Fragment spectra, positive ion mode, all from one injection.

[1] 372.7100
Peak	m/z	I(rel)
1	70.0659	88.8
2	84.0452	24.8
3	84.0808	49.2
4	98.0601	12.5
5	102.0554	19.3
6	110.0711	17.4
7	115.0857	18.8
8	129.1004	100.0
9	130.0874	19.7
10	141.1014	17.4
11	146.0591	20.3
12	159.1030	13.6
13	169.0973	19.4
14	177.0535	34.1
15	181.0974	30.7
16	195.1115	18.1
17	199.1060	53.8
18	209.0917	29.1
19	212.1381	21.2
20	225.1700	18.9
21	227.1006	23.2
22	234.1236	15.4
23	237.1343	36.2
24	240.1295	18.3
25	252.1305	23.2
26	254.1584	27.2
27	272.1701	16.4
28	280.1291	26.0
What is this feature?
Low-mass fragments fit 115.0857 C5H11N2O+, 102.0554 C4H8NO2+, 84.0808 C5H10N+, 84.0452 C4H6NO+, 70.0659 C4H8N+. Often a marker: 84.0808 (lysine or pipecolate immonium), 84.0452 (glutamate or glutamine fragment), 70.0659 (proline immonium); isomers are possible. RT 178 s.

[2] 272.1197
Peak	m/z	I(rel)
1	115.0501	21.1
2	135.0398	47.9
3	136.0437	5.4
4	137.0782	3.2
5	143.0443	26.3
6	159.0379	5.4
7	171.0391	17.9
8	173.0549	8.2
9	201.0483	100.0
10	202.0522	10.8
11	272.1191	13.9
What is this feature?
Low-mass fragments fit 115.0501 C4H7N2O2+. RT 334 s.

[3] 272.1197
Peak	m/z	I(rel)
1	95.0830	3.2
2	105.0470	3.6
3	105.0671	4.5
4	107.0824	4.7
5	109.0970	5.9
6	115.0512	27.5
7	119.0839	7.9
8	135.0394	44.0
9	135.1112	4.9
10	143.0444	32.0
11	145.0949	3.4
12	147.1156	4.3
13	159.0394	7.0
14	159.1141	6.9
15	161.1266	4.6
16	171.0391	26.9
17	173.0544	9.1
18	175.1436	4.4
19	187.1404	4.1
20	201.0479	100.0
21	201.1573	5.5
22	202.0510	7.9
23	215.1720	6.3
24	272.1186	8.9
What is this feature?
Unknown. RT 340 s.

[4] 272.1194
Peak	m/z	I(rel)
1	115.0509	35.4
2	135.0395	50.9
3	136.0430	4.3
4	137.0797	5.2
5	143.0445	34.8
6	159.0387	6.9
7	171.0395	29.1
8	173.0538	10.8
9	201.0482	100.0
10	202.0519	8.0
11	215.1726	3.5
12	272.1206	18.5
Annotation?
Unknown. RT 343 s.

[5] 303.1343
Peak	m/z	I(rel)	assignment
1	137.0575	3.4
2	182.0836	4.0
3	195.0922	100.0	C13H11N2+ (C3H8O4 lost)
4	196.0931	14.3
5	206.0839	6.3
6	207.0920	12.8	C14H11N2+ (C2H8O4 lost)
7	221.1083	3.0
8	224.0933	5.8
9	225.1019	6.3	C14H13N2O+ (C2H6O3 lost)
10	267.1156	4.7
11	285.1239	36.5	C16H17N2O3+ (H2O lost)
12	286.1275	7.3
13	303.1336	7.1	C16H19N2O4+ precursor
Identity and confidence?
[M+H]+ of C16H18N2O4; best candidate, uncertain: Aspergillspin B, OCC(O)C(O)CC(O)c1nccc2c1[nH]c1ccccc12. Class: Harmala alkaloids. Estimated probability 0.62. RT 139 s.
Ranked candidates for C16H18N2O4 [M+H]+: Aspergillspin B, OCC(O)C(O)CC(O)c1nccc2c1[nH]c1ccccc12: 0.62; none of these: 0.38

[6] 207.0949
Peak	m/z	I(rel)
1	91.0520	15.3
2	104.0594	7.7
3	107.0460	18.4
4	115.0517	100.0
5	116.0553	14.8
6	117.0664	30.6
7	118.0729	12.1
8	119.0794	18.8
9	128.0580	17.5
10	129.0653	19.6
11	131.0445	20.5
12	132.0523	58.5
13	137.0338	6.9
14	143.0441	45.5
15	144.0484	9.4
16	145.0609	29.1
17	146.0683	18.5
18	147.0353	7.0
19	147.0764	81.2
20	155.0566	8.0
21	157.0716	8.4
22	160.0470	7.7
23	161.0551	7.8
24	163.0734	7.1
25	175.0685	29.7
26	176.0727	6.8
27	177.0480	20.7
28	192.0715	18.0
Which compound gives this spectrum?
Neutral losses: CH4O to 175.0685. RT 338 s.

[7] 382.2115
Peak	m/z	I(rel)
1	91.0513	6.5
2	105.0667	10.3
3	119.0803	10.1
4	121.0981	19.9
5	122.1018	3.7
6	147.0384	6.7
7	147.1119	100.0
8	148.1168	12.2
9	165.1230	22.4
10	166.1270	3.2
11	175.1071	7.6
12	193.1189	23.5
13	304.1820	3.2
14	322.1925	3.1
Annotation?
Low-mass fragments fit 165.1230 C6H17N2O3+, 147.1119 C6H15N2O2+. RT 267 s.

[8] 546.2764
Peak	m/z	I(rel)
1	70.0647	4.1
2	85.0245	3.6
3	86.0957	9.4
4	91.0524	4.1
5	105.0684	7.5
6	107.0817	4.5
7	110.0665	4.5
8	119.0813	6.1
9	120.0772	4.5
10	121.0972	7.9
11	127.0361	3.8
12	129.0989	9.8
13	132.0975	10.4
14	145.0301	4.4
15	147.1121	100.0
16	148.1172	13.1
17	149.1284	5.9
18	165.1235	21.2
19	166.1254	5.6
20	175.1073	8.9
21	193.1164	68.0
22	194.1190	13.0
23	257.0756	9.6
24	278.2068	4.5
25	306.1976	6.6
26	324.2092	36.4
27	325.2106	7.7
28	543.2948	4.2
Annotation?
Low-mass fragments fit 149.1284 C6H17N2O2+, 147.1121 C6H15N2O2+, 119.0813 C4H11N2O2+, 86.0957 C5H12N+. RT 258 s.

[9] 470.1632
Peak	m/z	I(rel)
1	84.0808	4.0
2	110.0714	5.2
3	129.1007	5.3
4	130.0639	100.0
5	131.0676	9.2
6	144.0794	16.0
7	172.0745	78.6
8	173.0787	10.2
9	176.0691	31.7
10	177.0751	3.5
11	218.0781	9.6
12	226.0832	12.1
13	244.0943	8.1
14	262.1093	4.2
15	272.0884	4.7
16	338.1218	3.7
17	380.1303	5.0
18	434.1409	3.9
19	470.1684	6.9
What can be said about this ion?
Likely formula C21H27NO11 ([M+H]+, ion C21H28NO11+). RT 188 s.

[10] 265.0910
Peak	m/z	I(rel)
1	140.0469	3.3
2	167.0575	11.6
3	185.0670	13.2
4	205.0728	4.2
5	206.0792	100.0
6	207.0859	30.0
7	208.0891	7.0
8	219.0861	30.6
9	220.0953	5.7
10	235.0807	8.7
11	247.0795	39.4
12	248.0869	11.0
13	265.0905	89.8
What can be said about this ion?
Neutral losses: H2O to 247.0795, CH2O2 to 219.0861. RT 237 s.

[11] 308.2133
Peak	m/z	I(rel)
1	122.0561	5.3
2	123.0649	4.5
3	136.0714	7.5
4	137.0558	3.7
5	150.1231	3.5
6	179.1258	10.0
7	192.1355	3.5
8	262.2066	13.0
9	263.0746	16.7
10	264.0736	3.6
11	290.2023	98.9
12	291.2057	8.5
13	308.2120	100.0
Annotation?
Neutral losses: H2O to 290.2023, CH2O2 to 262.2066. RT 284 s.

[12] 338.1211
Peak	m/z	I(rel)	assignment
1	109.0282	3.5
2	110.0738	3.3
3	129.1018	7.0
4	130.0646	100.0	C9H8N+
5	131.0670	10.3
6	176.0696	16.7	C10H10NO2+ (C6H10O5 lost)
Best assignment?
Tentatively 1-DL-(Indole-3-acetyl)-myo-inositol, O=C(Cc1c[nH]c2ccccc12)OC1C(O)C(O)C(O)C(O)C1O or a related isomer (C16H19NO7, [M+H]+). Class: Indoles and derivatives. Estimated probability 0.51. RT 187 s.
Ranked candidates for C16H19NO7 [M+H]+: 1-DL-(Indole-3-acetyl)-myo-inositol, O=C(Cc1c[nH]c2ccccc12)OC1C(O)C(O)C(O)C(O)C1O: 0.13; Iaa-glucose, O=C(Cc1c[nH]c2ccccc12)OC1OC(CO)C(O)C(O)C1O: 0.13; none of these: 0.74

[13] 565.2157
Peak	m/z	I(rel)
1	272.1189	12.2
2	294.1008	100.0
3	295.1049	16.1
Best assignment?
Formula candidates: C28H34N2NaO9+ (93% of fragment height). RT 338 s.

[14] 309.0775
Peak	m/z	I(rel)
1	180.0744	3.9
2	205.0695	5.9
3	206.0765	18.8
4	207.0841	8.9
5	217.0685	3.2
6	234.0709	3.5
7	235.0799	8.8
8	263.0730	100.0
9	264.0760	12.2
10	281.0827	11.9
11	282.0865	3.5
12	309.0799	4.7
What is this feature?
Neutral losses: CO to 281.0827, CH2O2 to 263.0730. RT 277 s.

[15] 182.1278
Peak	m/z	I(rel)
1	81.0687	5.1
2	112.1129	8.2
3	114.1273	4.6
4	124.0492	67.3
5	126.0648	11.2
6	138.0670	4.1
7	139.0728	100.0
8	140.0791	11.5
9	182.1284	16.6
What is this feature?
Best ion formula, uncertain: C9H16N3O+. A better scan would help confirm this. RT 183 s.

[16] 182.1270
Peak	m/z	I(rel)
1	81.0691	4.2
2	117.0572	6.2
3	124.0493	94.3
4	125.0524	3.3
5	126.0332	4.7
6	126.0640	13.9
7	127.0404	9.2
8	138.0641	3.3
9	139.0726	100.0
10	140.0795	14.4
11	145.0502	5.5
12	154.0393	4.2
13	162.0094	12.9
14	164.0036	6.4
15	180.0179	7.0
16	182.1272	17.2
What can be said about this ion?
Neutral losses: C3H6 to 140.0795, C4H8 to 126.0640. RT 198 s.

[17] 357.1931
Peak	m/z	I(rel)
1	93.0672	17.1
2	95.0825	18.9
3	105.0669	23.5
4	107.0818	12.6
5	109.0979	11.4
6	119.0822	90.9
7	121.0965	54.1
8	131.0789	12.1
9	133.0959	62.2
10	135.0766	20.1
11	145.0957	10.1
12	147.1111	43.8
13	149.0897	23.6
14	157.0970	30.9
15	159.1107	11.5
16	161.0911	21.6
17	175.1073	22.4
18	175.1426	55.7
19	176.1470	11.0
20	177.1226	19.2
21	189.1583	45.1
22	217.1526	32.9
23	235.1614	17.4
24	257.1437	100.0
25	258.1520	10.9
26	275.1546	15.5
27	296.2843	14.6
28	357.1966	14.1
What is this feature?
Low-mass fragments fit 161.0911 C6H13N2O3+, 121.0965 C4H13N2O2+. RT 425 s.

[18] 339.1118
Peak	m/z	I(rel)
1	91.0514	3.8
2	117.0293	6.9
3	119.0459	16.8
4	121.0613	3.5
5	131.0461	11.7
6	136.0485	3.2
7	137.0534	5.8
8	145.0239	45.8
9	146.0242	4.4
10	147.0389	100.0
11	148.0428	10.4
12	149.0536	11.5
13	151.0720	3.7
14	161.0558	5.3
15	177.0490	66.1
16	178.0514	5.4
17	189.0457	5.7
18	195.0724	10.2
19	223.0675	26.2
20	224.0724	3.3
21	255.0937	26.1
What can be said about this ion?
Formula candidates: C14H19N4O4S+ (90% of fragment height). RT 366 s.

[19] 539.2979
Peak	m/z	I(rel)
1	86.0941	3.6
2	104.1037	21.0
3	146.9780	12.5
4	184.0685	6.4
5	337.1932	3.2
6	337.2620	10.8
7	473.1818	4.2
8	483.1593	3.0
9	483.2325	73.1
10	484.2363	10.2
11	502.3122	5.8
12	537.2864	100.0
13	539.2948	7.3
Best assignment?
Best ion formula, uncertain: C30H44NaO7+. RT 412 s.

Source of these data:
Source given for the study: food metagenome
Acquired on: maXis
Method: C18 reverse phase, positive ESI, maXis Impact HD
Material: food
Project: GFOP - Food - Plate1-26;28
